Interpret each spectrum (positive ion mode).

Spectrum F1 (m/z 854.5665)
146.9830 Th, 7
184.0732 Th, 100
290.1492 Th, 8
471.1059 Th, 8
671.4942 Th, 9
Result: Lipid PC 42:10 (C50H80NO8P, [M+H]+); chains and positions are not fixed. This scan alone may not settle the call. Confidence 0.91. Eluted at 7.9 min. Collision energy 30.
Peaks:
  m/z 146.9830 C4H4O4P+
  m/z 184.0732 C5H15NO4P+

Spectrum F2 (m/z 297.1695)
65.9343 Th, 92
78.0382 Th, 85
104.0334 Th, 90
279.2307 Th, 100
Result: Ion formula probably C16H25O5+. Another ion of the same compound would help confirm this. Some main peaks are unassigned, so the spectrum may be mixed. Eluted at 8.0 min. Collision energy 30.

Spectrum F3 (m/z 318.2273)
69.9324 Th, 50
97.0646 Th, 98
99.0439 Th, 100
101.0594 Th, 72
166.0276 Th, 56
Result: Ion formula probably C16H32NO5+. This scan alone may not settle the call. Confidence 0.88. The spectrum may be mixed. Eluted at 7.9 min. Collision energy 30.
Peaks:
  m/z 97.0646 C6H9O+
  m/z 99.0439 C5H7O2+
  m/z 101.0594 C5H9O2+

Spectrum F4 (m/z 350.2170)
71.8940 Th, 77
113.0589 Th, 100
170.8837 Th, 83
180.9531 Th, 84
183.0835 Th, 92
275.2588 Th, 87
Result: Ion formula probably C16H32NO7+. Another ion of the same compound would help confirm this. Some main peaks are unassigned, so the spectrum may be mixed. Eluted at 8.0 min. Collision energy 30.

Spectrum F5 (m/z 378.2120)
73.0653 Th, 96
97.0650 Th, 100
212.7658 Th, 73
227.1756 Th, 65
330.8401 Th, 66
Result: Ion formula probably C17H32NO8+. This scan alone may not settle the call. Some main peaks are unassigned, so the spectrum may be mixed. Eluted at 8.0 min. Collision energy 30.

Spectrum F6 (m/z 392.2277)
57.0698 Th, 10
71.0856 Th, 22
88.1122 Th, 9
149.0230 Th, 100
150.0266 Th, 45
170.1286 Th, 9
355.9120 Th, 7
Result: Ion C18H34NO8+, likely [M+NH4]+ of C18H30O8; structure open. The call may need more than this one scan. Confidence 0.70. The spectrum may be mixed. Eluted at 7.9 min. Collision energy 30.
Peaks:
  m/z 57.0698 C4H9+
  m/z 71.0856 C5H11+
  m/z 149.0230 C8H5O3+
Ranked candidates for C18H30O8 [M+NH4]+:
  CC(C)(COC(=O)CCCCCCCC(=O)O)COC(=O)CCC(=O)O (in silico) (12%)
  something else (88%)

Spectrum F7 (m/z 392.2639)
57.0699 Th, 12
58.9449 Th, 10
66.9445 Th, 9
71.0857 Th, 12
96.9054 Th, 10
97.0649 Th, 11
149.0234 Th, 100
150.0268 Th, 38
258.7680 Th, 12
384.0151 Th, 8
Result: Ion formula probably C19H38NO7+. Another ion of the same compound would help confirm this. Confidence 0.55. The spectrum may be mixed. Eluted at 8.0 min. Collision energy 30.
Peaks:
  m/z 57.0699 C4H9+
  m/z 71.0857 C5H11+
  m/z 97.0649 C6H9O+
  m/z 149.0234 C8H5O3+

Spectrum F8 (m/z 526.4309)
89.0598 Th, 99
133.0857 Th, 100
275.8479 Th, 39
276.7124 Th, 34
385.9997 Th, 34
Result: Ion formula probably C27H60NO8+. This scan alone may not settle the call. Confidence 0.80. Eluted at 8.0 min. Collision energy 30.

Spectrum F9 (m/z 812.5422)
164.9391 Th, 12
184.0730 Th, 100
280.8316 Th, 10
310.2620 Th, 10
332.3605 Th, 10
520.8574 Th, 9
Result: A weak lead: PC 36:5;O2, C44H78NO10P, [M+H]+. Confidence 0.52. Eluted at 7.9 min. Collision energy 30.
Peaks:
  m/z 184.0730 C5H15NO4P+

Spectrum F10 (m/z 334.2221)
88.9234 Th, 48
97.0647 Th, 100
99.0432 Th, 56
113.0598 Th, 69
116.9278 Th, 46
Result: Ion formula probably C16H32NO6+. This scan alone may not settle the call. Confidence 0.89. The spectrum may be mixed. Eluted at 8.0 min. Collision energy 30.
Peaks:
  m/z 97.0647 C6H9O+
  m/z 99.0432 C5H7O2+
  m/z 113.0598 C6H9O2+

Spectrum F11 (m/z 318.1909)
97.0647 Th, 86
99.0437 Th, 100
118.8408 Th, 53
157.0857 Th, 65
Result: Ion formula probably C15H28NO6+. Confidence 0.72. Eluted at 8.0 min. Collision energy 30.
Peaks:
  m/z 97.0647 C6H9O+
  m/z 99.0437 C5H7O2+
  m/z 157.0857 C8H13O3+

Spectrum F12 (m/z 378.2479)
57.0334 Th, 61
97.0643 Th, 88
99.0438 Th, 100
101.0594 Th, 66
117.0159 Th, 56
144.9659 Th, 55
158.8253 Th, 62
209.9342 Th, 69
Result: Ion formula probably C18H36NO7+. This scan alone may not settle the call. Confidence 0.89. The spectrum may be mixed. Eluted at 7.9 min. Collision energy 30.
Peaks:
  m/z 57.0334 C3H5O+
  m/z 97.0643 C6H9O+
  m/z 99.0438 C5H7O2+
  m/z 101.0594 C5H9O2+

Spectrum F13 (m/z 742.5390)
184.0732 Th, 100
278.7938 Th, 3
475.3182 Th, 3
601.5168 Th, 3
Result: Ion formula probably C41H77NO8P+. Eluted at 8.0 min. Collision energy 30.
Peaks:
  m/z 184.0732 C5H15NO4P+

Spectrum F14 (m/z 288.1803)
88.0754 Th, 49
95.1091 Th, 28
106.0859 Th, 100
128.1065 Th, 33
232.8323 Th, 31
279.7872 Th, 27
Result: Ion formula probably C14H26NO5+. Confidence 0.65. The spectrum may be mixed. Eluted at 8.0 min. Collision energy 30.
Peaks:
  m/z 88.0754 C4H10NO+
  m/z 106.0859 C4H12NO2+
  m/z 128.1065 C7H14NO+

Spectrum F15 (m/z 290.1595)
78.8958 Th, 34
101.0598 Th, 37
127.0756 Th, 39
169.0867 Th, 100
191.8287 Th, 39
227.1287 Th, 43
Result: Ion formula probably C13H24NO6+. This scan alone may not settle the call. Eluted at 7.9 min. Collision energy 30.

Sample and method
Mass spectrometer: Thermo Orbitrap ID-X Tribrid
Study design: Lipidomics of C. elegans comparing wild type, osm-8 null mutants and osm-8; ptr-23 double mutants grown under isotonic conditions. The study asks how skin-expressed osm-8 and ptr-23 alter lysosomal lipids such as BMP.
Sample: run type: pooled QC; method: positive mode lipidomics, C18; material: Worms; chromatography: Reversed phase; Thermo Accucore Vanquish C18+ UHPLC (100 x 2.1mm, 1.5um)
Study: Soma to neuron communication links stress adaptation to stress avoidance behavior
